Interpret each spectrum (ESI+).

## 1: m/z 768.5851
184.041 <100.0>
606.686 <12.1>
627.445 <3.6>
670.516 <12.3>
Best ion formula, uncertain: C44H83NO7P+. RT 3252 s.

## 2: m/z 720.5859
184.000 <100.0> C3H7NO6P+
280.290 <28.9>
482.781 <9.2>
702.508 <3.7>
A weak lead: PC O-32:0, C40H83NO7P, [M]+. RT 3384 s.

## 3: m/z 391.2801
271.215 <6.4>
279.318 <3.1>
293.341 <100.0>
Best ion formula, uncertain: C22H40NaO4+. RT 3447 s.

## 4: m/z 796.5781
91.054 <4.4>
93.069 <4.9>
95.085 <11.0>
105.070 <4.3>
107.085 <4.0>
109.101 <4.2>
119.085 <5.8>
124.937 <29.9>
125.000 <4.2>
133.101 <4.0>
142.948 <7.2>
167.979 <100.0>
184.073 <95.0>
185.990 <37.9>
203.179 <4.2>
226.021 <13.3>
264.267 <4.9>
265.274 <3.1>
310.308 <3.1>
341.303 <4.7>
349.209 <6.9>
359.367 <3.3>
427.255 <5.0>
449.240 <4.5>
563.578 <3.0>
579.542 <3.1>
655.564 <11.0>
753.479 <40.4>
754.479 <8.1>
The ion is C45H83NO8P+. This scan alone may not settle the call. RT 3470 s.

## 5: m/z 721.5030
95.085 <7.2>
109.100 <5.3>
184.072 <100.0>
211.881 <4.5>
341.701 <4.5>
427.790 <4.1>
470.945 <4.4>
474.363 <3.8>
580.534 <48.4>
Fragments with one fitting formula: 109.100 C8H13+, 95.085 C7H11+. No confident formula. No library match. RT 3530 s.

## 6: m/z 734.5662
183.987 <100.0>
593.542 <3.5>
The ion is C40H81NO8P+. RT 3546 s.

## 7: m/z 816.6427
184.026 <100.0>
Best ion formula, uncertain: C46H91NO8P+. Some main peaks are unassigned, so the spectrum may be mixed. RT 3584 s.

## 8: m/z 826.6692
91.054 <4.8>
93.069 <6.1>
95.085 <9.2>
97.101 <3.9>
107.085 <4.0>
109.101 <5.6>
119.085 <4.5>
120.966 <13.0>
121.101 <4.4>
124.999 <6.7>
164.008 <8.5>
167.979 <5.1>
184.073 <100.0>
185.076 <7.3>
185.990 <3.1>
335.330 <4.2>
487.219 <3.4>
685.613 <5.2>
Fragments with one fitting formula: 109.101 C8H13+, 95.085 C7H11+, 93.069 C7H9+. No confident formula. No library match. RT 3607 s.

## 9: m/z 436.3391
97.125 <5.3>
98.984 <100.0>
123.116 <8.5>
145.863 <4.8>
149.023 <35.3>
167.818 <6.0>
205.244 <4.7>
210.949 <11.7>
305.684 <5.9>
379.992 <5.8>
Best ion formula, uncertain: C26H46NO4+. Some main peaks are unassigned, so the spectrum may be mixed. RT 3670 s.

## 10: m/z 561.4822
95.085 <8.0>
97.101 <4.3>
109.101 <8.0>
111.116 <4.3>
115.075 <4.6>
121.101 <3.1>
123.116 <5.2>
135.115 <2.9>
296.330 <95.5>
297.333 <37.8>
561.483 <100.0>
Fragments with one fitting formula: 123.116 C9H15+, 109.101 C8H13+, 95.085 C7H11+. No confident formula. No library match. RT 3938 s.

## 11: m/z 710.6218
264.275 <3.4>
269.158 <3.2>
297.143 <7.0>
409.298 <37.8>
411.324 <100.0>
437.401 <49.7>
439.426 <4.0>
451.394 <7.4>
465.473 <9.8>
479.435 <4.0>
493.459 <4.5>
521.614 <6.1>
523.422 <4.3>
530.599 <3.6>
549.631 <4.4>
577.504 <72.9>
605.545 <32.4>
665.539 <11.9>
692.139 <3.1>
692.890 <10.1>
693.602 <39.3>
The ion is C43H84NO6+. This scan alone may not settle the call. RT 3997 s.

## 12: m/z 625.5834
91.054 <13.7> C7H7+
93.070 <13.2> C7H9+
95.085 <26.0> C7H11+
97.064 <3.1>
97.101 <8.2> C7H13+
105.070 <10.8> C8H9+
107.085 <11.0> C8H11+
109.101 <19.0> C8H13+
111.116 <5.8> C8H15+
117.070 <7.2> C9H9+
119.085 <18.7> C9H11+
121.101 <22.0> C9H13+
123.116 <6.7> C9H15+
131.085 <5.5> C10H11+
133.101 <13.6> C10H13+
135.116 <15.9> C10H15+
145.101 <3.2>
147.116 <5.8> C11H15+
149.132 <8.5> C11H17+
151.147 <3.2>
157.100 <3.1>
161.132 <4.3> C12H17+
163.148 <4.2> C12H19+
171.116 <5.5> C13H15+
185.132 <3.0>
203.179 <18.9> C15H23+
233.083 <12.6>
247.241 <6.5> C18H31+
265.252 <14.7> C18H33O+
269.225 <6.1> C20H29+
339.288 <100.0> C21H39O3+
393.299 <6.9>
Best ion formula, uncertain: C38H77N2O4+. This scan alone may not settle the call. RT 4041 s.

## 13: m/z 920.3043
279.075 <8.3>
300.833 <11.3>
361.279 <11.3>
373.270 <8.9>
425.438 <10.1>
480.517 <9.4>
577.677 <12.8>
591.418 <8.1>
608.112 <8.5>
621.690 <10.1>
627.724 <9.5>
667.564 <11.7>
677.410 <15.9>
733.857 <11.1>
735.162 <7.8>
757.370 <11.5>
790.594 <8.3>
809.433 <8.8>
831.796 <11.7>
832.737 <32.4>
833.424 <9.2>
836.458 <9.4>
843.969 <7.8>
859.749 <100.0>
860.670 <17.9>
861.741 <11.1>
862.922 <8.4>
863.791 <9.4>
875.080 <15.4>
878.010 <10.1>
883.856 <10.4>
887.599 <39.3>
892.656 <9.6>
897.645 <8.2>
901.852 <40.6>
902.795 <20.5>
Likely siloxane background ion. This scan alone may not settle the call. RT 4063 s.

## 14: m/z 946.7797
311.245 <3.3>
313.240 <4.5>
339.306 <5.1>
601.553 <100.0> C40H73O3+
602.334 <3.4>
603.663 <7.5>
623.690 <11.2>
625.568 <48.2> C46H73+
647.505 <7.8>
673.616 <11.4>
911.827 <5.4>
929.812 <61.4>
Ion C61H104NO6+, likely [M+NH4]+ of C61H100O6; structure open. RT 4187 s.

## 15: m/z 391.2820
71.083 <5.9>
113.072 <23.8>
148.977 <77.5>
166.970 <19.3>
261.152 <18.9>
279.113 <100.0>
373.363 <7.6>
Best ion formula, uncertain: C24H39O4+. Some main peaks are unassigned, so the spectrum may be mixed. RT 4234 s.

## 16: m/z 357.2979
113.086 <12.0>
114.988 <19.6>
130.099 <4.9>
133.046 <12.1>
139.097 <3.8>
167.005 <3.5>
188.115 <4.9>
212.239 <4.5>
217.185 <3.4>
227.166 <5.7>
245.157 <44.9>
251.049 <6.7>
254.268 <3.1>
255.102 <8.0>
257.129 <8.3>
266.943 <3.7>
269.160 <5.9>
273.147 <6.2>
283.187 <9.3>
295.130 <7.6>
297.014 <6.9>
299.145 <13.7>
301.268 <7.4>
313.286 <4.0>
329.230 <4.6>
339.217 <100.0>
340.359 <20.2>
Best ion formula, uncertain: C21H41O4+. This scan alone may not settle the call. Some main peaks are unassigned, so the spectrum may be mixed. RT 4444 s.

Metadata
Organism: Mus musculus
MS platform: LTQ Orbitrap Velos
Extract: MPLEx chloroform/methanol, lipid phase
Method: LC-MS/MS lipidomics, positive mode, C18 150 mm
Time: 1 days
Material: brain cortex
Strain: C57BL/6J
Treatment: West Nile virus E218A mutant
Data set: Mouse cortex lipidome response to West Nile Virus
